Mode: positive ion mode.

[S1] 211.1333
[mz=147.1171; abundance=1.00; annotation=C11H15+ loss of CH2O2 + H2O | mz=133.1014; abundance=0.83; annotation=C10H13+ loss of C2H6O3 | mz=193.1226; abundance=0.40; annotation=C12H17O2+ loss of H2O | mz=107.0857; abundance=0.33; annotation=C8H11+ | mz=135.1170; abundance=0.23; annotation=C10H15+ loss of C2H4O3 | mz=175.1120; abundance=0.16; annotation=C12H15O+ loss of 2 H2O | mz=165.1277; abundance=0.16; annotation=C11H17O+ loss of CH2O2 | mz=149.0600; abundance=0.12; annotation=C9H9O2+ loss of C3H10O | mz=148.1204; abundance=0.12 | mz=105.0701; abundance=0.11; annotation=C8H9+ | mz=134.1047; abundance=0.08 | mz=105.0337; abundance=0.07; annotation=C7H5O+ | mz=93.0701; abundance=0.07; annotation=C7H9+ | mz=79.0546; abundance=0.07; annotation=C6H7+ | mz=119.0858; abundance=0.07; annotation=C9H11+ loss of C3H8O3 | mz=151.1121; abundance=0.06; annotation=C10H15O+ loss of C2H4O2 | mz=91.0544; abundance=0.06; annotation=C7H7+ | mz=149.1328; abundance=0.06; annotation=C11H17+ loss of CH2O3 | mz=131.0858; abundance=0.05; annotation=C10H11+ loss of C2H8O3 | mz=194.1259; abundance=0.05 | mz=135.0807; abundance=0.05; annotation=C9H11O+ loss of C3H8O2 | mz=121.1014; abundance=0.05 | mz=117.0701; abundance=0.04 | mz=95.0857; abundance=0.03 | mz=81.0702; abundance=0.03 | mz=124.0759; abundance=0.03 | mz=108.0890; abundance=0.03 | mz=157.1014; abundance=0.02 | mz=211.1327; abundance=0.02; annotation=C12H19O3+ (precursor) | mz=176.1153; abundance=0.02]
What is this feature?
A weak lead: FA 12:3;O, C12H18O3, [M+H]+. Elutes at 146 s.

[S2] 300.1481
[mz=265.1109; abundance=1.00; annotation=C11H21O5S+ loss of H2O + NH3 | mz=137.1327; abundance=0.35; annotation=C10H17+ | mz=247.1003; abundance=0.29; annotation=C11H19O4S+ loss of 2 H2O + NH3 | mz=95.0857; abundance=0.24; annotation=C7H11+ | mz=81.0702; abundance=0.23; annotation=C6H9+ | mz=155.1433; abundance=0.22; annotation=C10H19O+ | mz=84.0811; abundance=0.20 | mz=283.1078; abundance=0.16 | mz=196.1700; abundance=0.16 | mz=142.1229; abundance=0.14 | mz=146.0603; abundance=0.13 | mz=86.0967; abundance=0.12 | mz=266.1141; abundance=0.11 | mz=130.0867; abundance=0.10 | mz=71.0495; abundance=0.10; annotation=C4H7O+ | mz=100.0760; abundance=0.07 | mz=72.0812; abundance=0.05 | mz=99.0807; abundance=0.05; annotation=C6H11O+ | mz=89.0599; abundance=0.05; annotation=C4H9O2+ | mz=67.0546; abundance=0.04; annotation=C5H7+ | mz=241.1915; abundance=0.04 | mz=144.1022; abundance=0.04 | mz=240.2075; abundance=0.04 | mz=278.0518; abundance=0.04 | mz=128.1072; abundance=0.04 | mz=138.1361; abundance=0.04 | mz=147.1172; abundance=0.04 | mz=70.0655; abundance=0.03 | mz=248.1036; abundance=0.03 | mz=85.0650; abundance=0.03 | mz=119.0857; abundance=0.03 | mz=142.0501; abundance=0.03 | mz=209.1288; abundance=0.03 | mz=121.0650; abundance=0.03 | mz=156.1468; abundance=0.03 | mz=250.0563; abundance=0.03]
Annotation?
Ion formula probably C11H26NO6S+. This scan alone may not settle the call. Elutes at 135 s.

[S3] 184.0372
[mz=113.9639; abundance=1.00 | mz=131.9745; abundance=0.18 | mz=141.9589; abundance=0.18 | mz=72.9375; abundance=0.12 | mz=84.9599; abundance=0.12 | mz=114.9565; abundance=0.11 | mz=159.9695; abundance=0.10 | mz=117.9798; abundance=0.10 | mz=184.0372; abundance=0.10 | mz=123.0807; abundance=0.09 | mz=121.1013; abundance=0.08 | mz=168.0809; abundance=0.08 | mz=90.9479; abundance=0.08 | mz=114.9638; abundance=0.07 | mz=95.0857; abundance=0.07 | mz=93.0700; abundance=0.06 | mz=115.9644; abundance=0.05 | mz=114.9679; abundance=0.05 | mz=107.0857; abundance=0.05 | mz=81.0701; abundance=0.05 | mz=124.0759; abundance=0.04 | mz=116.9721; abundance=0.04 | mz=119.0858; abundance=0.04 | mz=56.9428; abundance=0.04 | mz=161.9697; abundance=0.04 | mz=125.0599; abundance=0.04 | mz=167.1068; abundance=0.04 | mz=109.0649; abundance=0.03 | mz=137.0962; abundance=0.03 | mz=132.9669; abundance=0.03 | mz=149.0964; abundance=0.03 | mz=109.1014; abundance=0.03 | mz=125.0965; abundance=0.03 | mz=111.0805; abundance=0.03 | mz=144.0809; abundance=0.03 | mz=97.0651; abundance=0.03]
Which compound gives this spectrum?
Likely inorganic or metal-containing ion. Elutes at 136 s.

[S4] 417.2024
[mz=163.0393; abundance=1.00; annotation=C9H7O3+ | mz=149.0600; abundance=0.99; annotation=C9H9O2+ | mz=167.0706; abundance=0.40; annotation=C9H11O3+ | mz=103.0392; abundance=0.27; annotation=C4H7O3+ | mz=70.0655; abundance=0.16; annotation=C4H8N+ | mz=121.0651; abundance=0.15; annotation=C8H9O+ | mz=72.0812; abundance=0.14; annotation=C4H10N+ | mz=116.0708; abundance=0.13; annotation=C5H10NO2+ | mz=137.0600; abundance=0.13; annotation=C8H9O2+ | mz=417.2038; abundance=0.13; annotation=C22H29N2O6+ (precursor) | mz=164.0428; abundance=0.11 | mz=84.0811; abundance=0.09; annotation=C5H10N+ | mz=86.0966; abundance=0.09; annotation=C5H12N+ | mz=150.0634; abundance=0.09 | mz=87.0443; abundance=0.07; annotation=C4H7O2+ | mz=329.1023; abundance=0.06; annotation=C18H17O6+ loss of C4H12N2 | mz=120.0809; abundance=0.06; annotation=C8H10N+ | mz=168.0739; abundance=0.06 | mz=110.0715; abundance=0.05 | mz=95.0855; abundance=0.04; annotation=C7H11+ | mz=160.0756; abundance=0.04; annotation=C10H10NO+ | mz=157.0973; abundance=0.04; annotation=C7H13N2O2+ | mz=145.0286; abundance=0.04; annotation=C9H5O2+ | mz=130.0502; abundance=0.04 | mz=84.0447; abundance=0.04 | mz=207.1130; abundance=0.04 | mz=103.0755; abundance=0.03 | mz=100.0757; abundance=0.03 | mz=95.0493; abundance=0.03 | mz=133.0860; abundance=0.03 | mz=305.2108; abundance=0.03 | mz=135.0439; abundance=0.03 | mz=188.1754; abundance=0.03 | mz=89.0599; abundance=0.03 | mz=123.0444; abundance=0.03 | mz=124.0761; abundance=0.03]
Which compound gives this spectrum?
Likely formula C22H28N2O6 ([M+H]+, ion C22H29N2O6+). Class: Phenols. This scan alone may not settle the call. Elutes at 139 s.
Candidates for C22H28N2O6 [M+H]+, with the chance of each: O=C(CCc1ccc(O)c(O)c1)NCCCCNC(=O)CCc1ccc(O)c(O)c1 (in silico) 0.16 | O=C(CCc1ccc(O)cc1O)NCCCCNC(=O)CCc1ccc(O)cc1O 0.04 | not listed 0.80

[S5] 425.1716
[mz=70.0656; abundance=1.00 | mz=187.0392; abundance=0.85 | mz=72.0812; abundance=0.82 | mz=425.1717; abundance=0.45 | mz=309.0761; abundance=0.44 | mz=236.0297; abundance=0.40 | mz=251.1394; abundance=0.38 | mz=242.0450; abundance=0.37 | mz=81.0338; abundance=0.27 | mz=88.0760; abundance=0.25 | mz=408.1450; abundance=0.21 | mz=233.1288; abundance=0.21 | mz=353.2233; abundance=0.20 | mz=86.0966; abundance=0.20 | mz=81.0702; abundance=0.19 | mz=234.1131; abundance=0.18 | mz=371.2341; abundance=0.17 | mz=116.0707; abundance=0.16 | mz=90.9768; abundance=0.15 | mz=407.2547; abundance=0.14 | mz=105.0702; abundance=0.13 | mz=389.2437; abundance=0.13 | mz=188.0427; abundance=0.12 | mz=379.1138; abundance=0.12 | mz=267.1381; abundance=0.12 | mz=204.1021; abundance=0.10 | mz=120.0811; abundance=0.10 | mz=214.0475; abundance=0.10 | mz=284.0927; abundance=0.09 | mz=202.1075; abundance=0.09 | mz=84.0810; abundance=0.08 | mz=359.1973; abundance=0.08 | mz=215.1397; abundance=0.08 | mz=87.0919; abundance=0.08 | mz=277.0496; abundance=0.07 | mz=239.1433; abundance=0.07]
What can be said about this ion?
Neutral losses: NH3 to 408.1450. Ranked ion formulas (unconfirmed): C23H25N2O6+ (79% of fragment height); C15H29N4O8S+ (79% of fragment height). Top candidate: [M+H]+ of C23H24N2O6. Assuming C23H25N2O6+: peaks explained: 408.1450 C23H22NO6+, 309.0761 C18H13O5+, 284.0927 C16H14NO4+, 277.0496 C17H9O4+, 267.1381 C18H19O2+, 251.1394 C13H19N2O3+, 242.0450 C13H8NO4+, 239.1433 C17H19O+, 234.1131 C13H16NO3+, 233.1288 C13H17N2O2+, 204.1021 C12H14NO2+, 202.1075 C9H16NO4+, 187.0392 C11H7O3+, 120.0811 C8H10N+, 116.0707 C5H10NO2+, 105.0702 C8H9+, 88.0760 C4H10NO+, 87.0919 C4H11N2+, 86.0966 C5H12N+, 84.0810 C5H10N+, 81.0702 C6H9+, 81.0338 C5H5O+, 72.0812 C4H10N+, 70.0656 C4H8N+. Elutes at 141 s.

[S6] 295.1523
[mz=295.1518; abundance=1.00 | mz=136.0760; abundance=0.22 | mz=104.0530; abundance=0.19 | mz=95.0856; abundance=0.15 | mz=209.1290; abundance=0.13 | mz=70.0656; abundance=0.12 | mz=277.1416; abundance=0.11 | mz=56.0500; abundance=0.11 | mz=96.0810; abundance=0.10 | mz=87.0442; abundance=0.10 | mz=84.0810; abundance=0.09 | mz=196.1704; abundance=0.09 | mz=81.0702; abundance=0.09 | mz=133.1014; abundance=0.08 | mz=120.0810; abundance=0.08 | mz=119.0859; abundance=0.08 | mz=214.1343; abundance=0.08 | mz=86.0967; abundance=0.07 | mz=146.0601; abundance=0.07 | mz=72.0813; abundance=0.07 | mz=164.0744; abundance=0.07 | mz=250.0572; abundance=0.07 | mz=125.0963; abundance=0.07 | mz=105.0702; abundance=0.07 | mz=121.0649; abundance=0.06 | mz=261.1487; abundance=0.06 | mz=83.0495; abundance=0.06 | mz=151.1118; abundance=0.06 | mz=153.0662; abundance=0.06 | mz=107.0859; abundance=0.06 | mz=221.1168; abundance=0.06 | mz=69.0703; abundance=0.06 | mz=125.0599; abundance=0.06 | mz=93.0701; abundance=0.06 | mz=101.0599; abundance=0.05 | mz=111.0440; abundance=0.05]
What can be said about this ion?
Neutral losses: H2O to 277.1416. Small ions: 151.1118 C10H15O+, 136.0760 C8H10NO+, 133.1014 C10H13+, 125.0963 C8H13O+, 125.0599 C7H9O2+, 121.0649 C8H9O+, 120.0810 C8H10N+, 119.0859 C9H11+, 111.0440 C6H7O2+, 107.0859 C8H11+, 105.0702 C8H9+, 101.0599 C5H9O2+, 96.0810 C6H10N+, 95.0856 C7H11+, 93.0701 C7H9+, 87.0442 C4H7O2+, 86.0967 C5H12N+, 84.0810 C5H10N+, 83.0495 C5H7O+, 81.0702 C6H9+, 72.0813 C4H10N+, 70.0656 C4H8N+, 69.0703 C5H9+, 56.0500 C3H6N+. Elutes at 139 s.

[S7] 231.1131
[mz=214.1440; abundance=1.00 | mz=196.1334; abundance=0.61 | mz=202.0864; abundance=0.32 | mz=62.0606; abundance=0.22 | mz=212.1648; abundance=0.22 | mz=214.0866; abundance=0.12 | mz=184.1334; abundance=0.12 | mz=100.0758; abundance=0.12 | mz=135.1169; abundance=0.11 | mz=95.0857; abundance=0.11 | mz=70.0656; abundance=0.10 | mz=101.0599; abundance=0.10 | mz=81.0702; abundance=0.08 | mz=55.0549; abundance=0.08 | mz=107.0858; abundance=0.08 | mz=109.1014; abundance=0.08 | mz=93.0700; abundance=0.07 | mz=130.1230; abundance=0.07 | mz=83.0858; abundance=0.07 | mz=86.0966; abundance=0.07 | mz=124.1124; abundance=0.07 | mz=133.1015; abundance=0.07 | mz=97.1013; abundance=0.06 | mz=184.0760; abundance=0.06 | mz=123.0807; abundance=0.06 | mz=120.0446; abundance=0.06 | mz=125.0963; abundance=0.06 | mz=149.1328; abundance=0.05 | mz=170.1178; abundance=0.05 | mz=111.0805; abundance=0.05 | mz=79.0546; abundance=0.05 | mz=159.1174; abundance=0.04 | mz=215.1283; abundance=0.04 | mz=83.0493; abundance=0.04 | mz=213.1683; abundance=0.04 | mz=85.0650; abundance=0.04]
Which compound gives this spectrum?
Ion formula C13H15N2O2+; adduct and structure open. This scan alone may not settle the call. Much of the strong signal is not assigned to this ion. Elutes at 142 s.

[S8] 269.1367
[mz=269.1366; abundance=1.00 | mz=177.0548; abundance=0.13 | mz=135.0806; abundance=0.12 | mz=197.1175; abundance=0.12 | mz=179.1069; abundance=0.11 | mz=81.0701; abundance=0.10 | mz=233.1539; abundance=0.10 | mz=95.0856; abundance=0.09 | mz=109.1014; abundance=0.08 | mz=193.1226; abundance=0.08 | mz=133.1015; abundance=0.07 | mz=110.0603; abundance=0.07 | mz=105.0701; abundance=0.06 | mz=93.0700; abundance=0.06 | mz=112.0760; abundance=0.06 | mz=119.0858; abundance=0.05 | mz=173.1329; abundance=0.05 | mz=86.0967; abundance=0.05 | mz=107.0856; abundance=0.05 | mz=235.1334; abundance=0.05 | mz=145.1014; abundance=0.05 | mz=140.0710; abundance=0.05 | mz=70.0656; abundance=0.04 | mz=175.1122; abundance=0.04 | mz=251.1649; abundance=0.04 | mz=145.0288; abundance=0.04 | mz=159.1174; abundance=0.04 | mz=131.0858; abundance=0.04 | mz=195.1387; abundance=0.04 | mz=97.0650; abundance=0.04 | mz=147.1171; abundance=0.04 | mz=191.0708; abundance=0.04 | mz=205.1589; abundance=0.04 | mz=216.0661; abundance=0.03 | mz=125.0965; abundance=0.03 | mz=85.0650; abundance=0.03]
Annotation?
Small ions: 159.1174 C12H15+, 147.1171 C11H15+, 145.1014 C11H13+, 135.0806 C9H11O+, 133.1015 C10H13+, 131.0858 C10H11+, 125.0965 C8H13O+, 119.0858 C9H11+, 112.0760 C6H10NO+, 110.0603 C6H8NO+, 109.1014 C8H13+, 107.0856 C8H11+, 105.0701 C8H9+, 97.0650 C6H9O+, 95.0856 C7H11+, 93.0700 C7H9+, 86.0967 C5H12N+, 85.0650 C5H9O+, 81.0701 C6H9+, 70.0656 C4H8N+. Elutes at 147 s.

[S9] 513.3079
[mz=129.1388; abundance=1.00; annotation=C7H17N2+ | mz=112.1123; abundance=0.91; annotation=C7H14N+ | mz=100.0759; abundance=0.49; annotation=C5H10NO+ | mz=98.0966; abundance=0.41; annotation=C6H12N+ | mz=155.1181; abundance=0.41; annotation=C8H15N2O+ | mz=84.0810; abundance=0.37; annotation=C5H10N+ | mz=169.1338; abundance=0.31; annotation=C9H17N2O+ | mz=368.1502; abundance=0.20; annotation=C21H22NO5+ | mz=251.0709; abundance=0.18; annotation=C16H11O3+ | mz=171.1495; abundance=0.16; annotation=C9H19N2O+ | mz=513.3083; abundance=0.14; annotation=C28H41N4O5+ (precursor) | mz=439.2239; abundance=0.11; annotation=C25H31N2O5+ loss of C3H10N2 | mz=214.0478; abundance=0.11 | mz=72.0812; abundance=0.09; annotation=C4H10N+ | mz=214.1917; abundance=0.09; annotation=C11H24N3O+ | mz=311.0919; abundance=0.08; annotation=C18H15O5+ | mz=70.0656; abundance=0.08; annotation=C4H8N+ | mz=271.0968; abundance=0.07; annotation=C16H15O4+ | mz=130.1422; abundance=0.07 | mz=58.0657; abundance=0.06; annotation=C3H8N+ | mz=229.2025; abundance=0.05; annotation=C11H25N4O+ | mz=113.0711; abundance=0.05; annotation=C5H9N2O+ | mz=156.0771; abundance=0.04; annotation=C6H10N3O2+ | mz=113.1155; abundance=0.04 | mz=369.1534; abundance=0.04 | mz=156.1216; abundance=0.04 | mz=212.1758; abundance=0.03 | mz=85.0844; abundance=0.03 | mz=252.0742; abundance=0.03 | mz=110.0715; abundance=0.03 | mz=101.0793; abundance=0.03 | mz=116.0709; abundance=0.03 | mz=170.1374; abundance=0.03 | mz=86.0967; abundance=0.02 | mz=227.1390; abundance=0.02]
Annotation?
Ion formula probably C28H41N4O5+. Another ion of the same compound would help confirm this. Elutes at 138 s.

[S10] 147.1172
[mz=105.0337; abundance=1.00 | mz=147.1170; abundance=0.76; annotation=C11H15+ (precursor) | mz=119.0857; abundance=0.43; annotation=C9H11+ loss of C2H4 | mz=105.0700; abundance=0.33; annotation=C8H9+ loss of C3H6 | mz=123.9646; abundance=0.32 | mz=93.0700; abundance=0.24; annotation=C7H9+ loss of C4H6 | mz=107.0856; abundance=0.23; annotation=C8H11+ loss of C3H4 | mz=91.0544; abundance=0.18; annotation=C7H7+ loss of C4H8 | mz=81.0701; abundance=0.15; annotation=C6H9+ loss of C5H6 | mz=121.1013; abundance=0.13 | mz=84.0445; abundance=0.10 | mz=88.9527; abundance=0.10 | mz=100.1122; abundance=0.09 | mz=67.0546; abundance=0.08; annotation=C5H7+ loss of C6H8 | mz=79.0545; abundance=0.08; annotation=C6H7+ loss of C5H8 | mz=105.9541; abundance=0.07 | mz=84.0810; abundance=0.07 | mz=64.9277; abundance=0.07 | mz=87.0442; abundance=0.07 | mz=130.0863; abundance=0.06 | mz=119.0493; abundance=0.05 | mz=102.0914; abundance=0.05 | mz=86.0967; abundance=0.05 | mz=120.0889; abundance=0.03 | mz=121.0652; abundance=0.03 | mz=73.0651; abundance=0.03 | mz=69.0702; abundance=0.03 | mz=121.9659; abundance=0.03 | mz=120.0450; abundance=0.03 | mz=80.9343; abundance=0.03 | mz=103.0544; abundance=0.03 | mz=60.0813; abundance=0.02]
Best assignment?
Ion formula C11H15+; adduct and structure open. Possibly formed in the source. Elutes at 146 s.

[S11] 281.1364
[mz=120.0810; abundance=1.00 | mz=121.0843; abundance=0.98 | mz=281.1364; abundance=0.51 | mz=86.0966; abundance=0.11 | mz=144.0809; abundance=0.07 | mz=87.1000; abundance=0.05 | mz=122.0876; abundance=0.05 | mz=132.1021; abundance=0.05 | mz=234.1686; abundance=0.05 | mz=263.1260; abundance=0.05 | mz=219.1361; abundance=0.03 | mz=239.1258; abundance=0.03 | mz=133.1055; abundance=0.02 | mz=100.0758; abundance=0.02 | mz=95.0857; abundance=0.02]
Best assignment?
Small ions: 144.0809 C10H10N+, 120.0810 C8H10N+, 86.0966 C5H12N+. Elutes at 136 s.

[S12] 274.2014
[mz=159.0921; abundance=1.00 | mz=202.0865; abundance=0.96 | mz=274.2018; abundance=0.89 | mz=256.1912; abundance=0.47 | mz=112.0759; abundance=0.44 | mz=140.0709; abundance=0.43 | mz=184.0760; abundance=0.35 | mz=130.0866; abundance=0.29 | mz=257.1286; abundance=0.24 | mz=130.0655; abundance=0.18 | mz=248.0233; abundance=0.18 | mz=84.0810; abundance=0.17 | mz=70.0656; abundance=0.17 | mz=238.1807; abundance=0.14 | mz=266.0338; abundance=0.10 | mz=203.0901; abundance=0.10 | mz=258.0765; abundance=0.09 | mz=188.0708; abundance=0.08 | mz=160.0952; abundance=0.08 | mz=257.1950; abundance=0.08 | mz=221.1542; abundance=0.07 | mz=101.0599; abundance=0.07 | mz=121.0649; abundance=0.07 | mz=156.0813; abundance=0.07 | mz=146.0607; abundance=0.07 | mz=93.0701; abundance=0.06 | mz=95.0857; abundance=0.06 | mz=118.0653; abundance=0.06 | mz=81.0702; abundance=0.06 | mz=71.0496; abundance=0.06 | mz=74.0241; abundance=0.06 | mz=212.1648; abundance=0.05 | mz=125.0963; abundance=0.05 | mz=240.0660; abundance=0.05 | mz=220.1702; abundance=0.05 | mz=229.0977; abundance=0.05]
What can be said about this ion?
Neutral losses: H2O to 256.1912, 2 H2O to 238.1807. Small ions: 159.0921 C10H11N2+, 130.0866 C6H12NO2+, 125.0963 C8H13O+, 112.0759 C6H10NO+, 101.0599 C5H9O2+, 95.0857 C7H11+, 84.0810 C5H10N+, 81.0702 C6H9+, 74.0241 C2H4NO2+, 71.0496 C4H7O+, 70.0656 C4H8N+. Elutes at 140 s.

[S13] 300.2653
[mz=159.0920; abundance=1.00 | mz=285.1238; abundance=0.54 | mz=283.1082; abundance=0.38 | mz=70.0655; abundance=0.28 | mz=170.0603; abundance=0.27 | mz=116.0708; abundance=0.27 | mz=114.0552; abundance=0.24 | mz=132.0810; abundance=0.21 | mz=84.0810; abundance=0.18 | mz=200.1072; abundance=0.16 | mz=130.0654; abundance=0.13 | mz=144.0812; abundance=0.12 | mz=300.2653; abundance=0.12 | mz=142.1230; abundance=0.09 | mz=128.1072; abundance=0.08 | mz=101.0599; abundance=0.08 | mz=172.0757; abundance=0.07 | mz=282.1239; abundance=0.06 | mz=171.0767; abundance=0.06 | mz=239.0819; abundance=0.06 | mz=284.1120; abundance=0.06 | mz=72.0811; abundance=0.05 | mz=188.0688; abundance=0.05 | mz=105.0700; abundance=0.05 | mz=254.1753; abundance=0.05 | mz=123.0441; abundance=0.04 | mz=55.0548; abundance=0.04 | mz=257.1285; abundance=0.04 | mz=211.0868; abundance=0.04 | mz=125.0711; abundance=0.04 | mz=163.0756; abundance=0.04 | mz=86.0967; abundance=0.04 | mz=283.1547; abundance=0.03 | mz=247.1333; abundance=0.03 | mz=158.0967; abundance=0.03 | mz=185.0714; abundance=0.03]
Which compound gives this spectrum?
Small ions: 142.1230 C8H16NO+, 128.1072 C7H14NO+, 116.0708 C5H10NO2+, 114.0552 C5H8NO2+, 101.0599 C5H9O2+, 84.0810 C5H10N+, 72.0811 C4H10N+, 70.0655 C4H8N+. Elutes at 142 s.

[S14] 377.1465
[mz=70.0655; abundance=1.00; annotation=C4H8N+ | mz=185.0923; abundance=0.69; annotation=C8H13N2O3+ | mz=243.0882; abundance=0.34; annotation=C12H11N4O2+ | mz=133.1014; abundance=0.26; annotation=C10H13+ | mz=377.1469; abundance=0.25; annotation=C17H21N4O6+ (precursor) | mz=263.1396; abundance=0.21; annotation=C14H19N2O3+ | mz=203.0817; abundance=0.21; annotation=C11H11N2O2+ | mz=193.1226; abundance=0.18; annotation=C12H17O2+ | mz=261.1237; abundance=0.15; annotation=C14H17N2O3+ | mz=213.0873; abundance=0.14; annotation=C9H13N2O4+ | mz=86.0967; abundance=0.12; annotation=C5H12N+ | mz=84.0810; abundance=0.11; annotation=C5H10N+ | mz=245.1285; abundance=0.11; annotation=C14H17N2O2+ | mz=155.0818; abundance=0.10; annotation=C7H11N2O2+ | mz=116.0708; abundance=0.09; annotation=C5H10NO2+ | mz=211.1333; abundance=0.09 | mz=131.0858; abundance=0.08; annotation=C10H11+ | mz=99.0443; abundance=0.07; annotation=C5H7O2+ | mz=175.1120; abundance=0.06; annotation=C12H15O+ | mz=71.0495; abundance=0.06; annotation=C4H7O+ | mz=69.0339; abundance=0.06; annotation=C4H5O+ | mz=297.1678; abundance=0.05 | mz=167.0819; abundance=0.05; annotation=C8H11N2O2+ | mz=139.0869; abundance=0.05; annotation=C7H11N2O+ | mz=147.1171; abundance=0.05; annotation=C11H15+ | mz=119.0858; abundance=0.05; annotation=C9H11+ | mz=244.0917; abundance=0.05 | mz=91.0544; abundance=0.05; annotation=C7H7+ | mz=105.0701; abundance=0.04; annotation=C8H9+ | mz=72.0811; abundance=0.04; annotation=C4H10N+ | mz=123.0806; abundance=0.04; annotation=C8H11O+ | mz=57.0340; abundance=0.04; annotation=C3H5O+ | mz=264.1427; abundance=0.04 | mz=81.0337; abundance=0.04 | mz=93.0701; abundance=0.04 | mz=187.1234; abundance=0.03]
Which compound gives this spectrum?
Tentatively Riboflavin, Cc1cc2nc3c(=O)[nH]c(=O)nc-3n(CC(O)C(O)C(O)CO)c2cc1C (C17H20N4O6, [M+H]+). Elutes at 138 s.
Candidates for C17H20N4O6 [M+H]+, with the chance of each: Riboflavin, Cc1cc2nc3c(=O)[nH]c(=O)nc-3n(CC(O)C(O)C(O)CO)c2cc1C 0.52 | Cc1cc2nc3[nH]c(=O)n(CC(O)C(O)C(O)CO)c(=O)c3nc2cc1C 0.11 | Cc1cccc2c1nc1c(=O)n(C)c(=O)nc-1n2CC(O)C(O)C(O)CO 0.07 | Cc1cc2nc(-c3nnco3)c(=O)n(CC(O)C(O)C(O)CO)c2cc1C 0.06 | Cc1ccc2c(nc3c(=O)[nH]c(=O)nc-3n2CC(O)C(O)C(O)CO)c1C 0.05 | not listed 0.19

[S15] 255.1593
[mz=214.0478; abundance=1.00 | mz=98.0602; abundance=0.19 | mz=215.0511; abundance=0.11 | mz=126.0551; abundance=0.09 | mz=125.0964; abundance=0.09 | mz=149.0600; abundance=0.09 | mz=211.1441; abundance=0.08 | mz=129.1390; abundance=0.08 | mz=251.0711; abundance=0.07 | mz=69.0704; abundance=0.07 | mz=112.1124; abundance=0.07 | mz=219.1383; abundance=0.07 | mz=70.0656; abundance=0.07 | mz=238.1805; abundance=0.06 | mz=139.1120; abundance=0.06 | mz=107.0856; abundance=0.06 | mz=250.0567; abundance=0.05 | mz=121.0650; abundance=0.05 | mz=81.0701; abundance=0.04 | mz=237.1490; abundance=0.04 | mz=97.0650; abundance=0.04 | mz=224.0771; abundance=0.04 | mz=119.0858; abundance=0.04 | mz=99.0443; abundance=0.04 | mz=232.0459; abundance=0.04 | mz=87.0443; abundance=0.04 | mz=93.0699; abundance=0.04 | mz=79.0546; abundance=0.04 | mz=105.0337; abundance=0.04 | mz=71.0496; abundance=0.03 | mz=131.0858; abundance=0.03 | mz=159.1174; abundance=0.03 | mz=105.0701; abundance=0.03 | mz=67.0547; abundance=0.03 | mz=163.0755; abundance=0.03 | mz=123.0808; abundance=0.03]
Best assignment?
Likely formula C14H22O4 ([M+H]+, ion C14H23O4+). Much of the strong signal is not assigned to this ion. Elutes at 140 s.

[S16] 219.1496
[mz=131.0494; abundance=1.00; annotation=C9H7O+ loss of C4H12N2 | mz=202.1229; abundance=0.67; annotation=C13H16NO+ loss of NH3 | mz=165.0913; abundance=0.31 | mz=219.1495; abundance=0.27; annotation=C13H19N2O+ (precursor) | mz=72.0812; abundance=0.18; annotation=C4H10N+ | mz=137.0964; abundance=0.12; annotation=C9H13O+ loss of C4H6N2 | mz=203.1264; abundance=0.10 | mz=132.0528; abundance=0.09 | mz=185.1174; abundance=0.06 | mz=121.1012; abundance=0.05 | mz=103.0544; abundance=0.04; annotation=C8H7+ | mz=174.1360; abundance=0.04 | mz=167.1069; abundance=0.04 | mz=95.0856; abundance=0.03 | mz=166.0947; abundance=0.03 | mz=119.0858; abundance=0.03 | mz=107.0855; abundance=0.03 | mz=93.0701; abundance=0.03 | mz=109.1015; abundance=0.03 | mz=149.0964; abundance=0.02 | mz=81.0702; abundance=0.02 | mz=159.1171; abundance=0.02 | mz=123.1170; abundance=0.02 | mz=90.9768; abundance=0.02 | mz=155.1067; abundance=0.02 | mz=147.0805; abundance=0.02]
Annotation?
Tentatively Cinnamoyl putrescin, NCCCCNC(=O)C=Cc1ccccc1 (C13H18N2O, [M+H]+). Elutes at 143 s.
Candidates for C13H18N2O [M+H]+, with the chance of each: Cinnamoyl putrescin, NCCCCNC(=O)C=Cc1ccccc1 0.63 | not listed 0.37

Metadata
Organism: Mus musculus
Instrument: Q Exactive
Sample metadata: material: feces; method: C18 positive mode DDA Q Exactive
Title: Maternal Infant Mouse Antibiotics
MassIVE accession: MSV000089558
